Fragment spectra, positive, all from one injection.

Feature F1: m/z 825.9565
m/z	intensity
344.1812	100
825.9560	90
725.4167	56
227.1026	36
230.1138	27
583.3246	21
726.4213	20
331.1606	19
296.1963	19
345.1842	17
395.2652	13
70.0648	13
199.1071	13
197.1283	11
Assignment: By mass alone: 70.0648 C4H8N+. tR 7.4 min.

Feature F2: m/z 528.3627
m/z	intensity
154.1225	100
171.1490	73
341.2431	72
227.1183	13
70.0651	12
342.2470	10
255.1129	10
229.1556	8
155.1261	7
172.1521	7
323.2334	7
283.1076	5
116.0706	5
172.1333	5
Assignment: By mass alone: 154.1225 C9H16NO+, 70.0651 C4H8N+. tR 7.3 min.

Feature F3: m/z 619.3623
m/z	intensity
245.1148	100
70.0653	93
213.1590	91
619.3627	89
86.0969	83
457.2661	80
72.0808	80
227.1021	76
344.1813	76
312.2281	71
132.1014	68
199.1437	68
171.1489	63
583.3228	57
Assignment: By mass alone: 86.0969 C5H12N+, 72.0808 C4H10N+, 70.0653 C4H8N+. Often a marker: 86.0969 (leucine or isoleucine immonium), 70.0653 (proline immonium); isomers are possible. tR 7.3 min.

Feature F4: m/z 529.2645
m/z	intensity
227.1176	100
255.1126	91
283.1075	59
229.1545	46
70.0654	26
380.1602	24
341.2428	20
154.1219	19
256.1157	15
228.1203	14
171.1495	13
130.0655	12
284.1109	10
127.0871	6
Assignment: Tentative composition C27H37N4O7+. This ion alone may not settle the call. tR 7.1 min.

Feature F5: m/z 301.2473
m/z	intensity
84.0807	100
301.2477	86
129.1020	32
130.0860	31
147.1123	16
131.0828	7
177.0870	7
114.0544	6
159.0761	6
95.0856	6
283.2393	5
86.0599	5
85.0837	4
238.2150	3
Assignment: [M+H]+ of C16H32N2O3; best candidate, uncertain: Lys-C10:0, CCCCCCCCCC(=O)NC(CCCCN)C(=O)O. Class: Carboxylic acids and derivatives. tR 7.2 min.
Chance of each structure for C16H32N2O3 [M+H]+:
- Lys-C10:0, CCCCCCCCCC(=O)NC(CCCCN)C(=O)O 65%
- none of these 35%

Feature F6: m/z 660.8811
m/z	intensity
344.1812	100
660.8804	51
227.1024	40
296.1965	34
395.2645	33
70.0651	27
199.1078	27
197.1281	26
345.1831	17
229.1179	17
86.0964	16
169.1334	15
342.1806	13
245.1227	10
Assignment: By mass alone: 169.1334 C9H17N2O+, 86.0964 C5H12N+, 70.0651 C4H8N+. Often a marker: 86.0964 (leucine or isoleucine immonium), 70.0651 (proline immonium); isomers are possible. tR 7.4 min.

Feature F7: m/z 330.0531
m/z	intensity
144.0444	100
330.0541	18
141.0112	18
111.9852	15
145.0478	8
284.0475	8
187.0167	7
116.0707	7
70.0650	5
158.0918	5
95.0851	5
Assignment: [M+H]+ of C15H11N3O4S, probably Indolokine A3, O=C(O)CNC(=O)c1csc(C(=O)c2c[nH]c3ccccc23)n1. Class: Carboxylic acids and derivatives. tR 7.3 min.
Chance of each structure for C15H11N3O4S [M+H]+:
- Indolokine A3, O=C(O)CNC(=O)c1csc(C(=O)c2c[nH]c3ccccc23)n1 78%
- none of these 22%

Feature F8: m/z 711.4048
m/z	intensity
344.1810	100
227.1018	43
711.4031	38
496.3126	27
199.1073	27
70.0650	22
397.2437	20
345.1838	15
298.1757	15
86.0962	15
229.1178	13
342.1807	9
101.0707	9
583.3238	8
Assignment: By mass alone: 101.0707 C4H9N2O+, 86.0962 C5H12N+, 70.0650 C4H8N+. Often a marker: 70.0650 (proline immonium); isomers are possible. tR 7.3 min.

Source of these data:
Organism or sample type: Burkholderia cenocepacia
Acquired on: impact II
Extract: C18 SPE
Medium: M9 minimal medium
Strain: J2315
Method: positive mode, impact II
Title: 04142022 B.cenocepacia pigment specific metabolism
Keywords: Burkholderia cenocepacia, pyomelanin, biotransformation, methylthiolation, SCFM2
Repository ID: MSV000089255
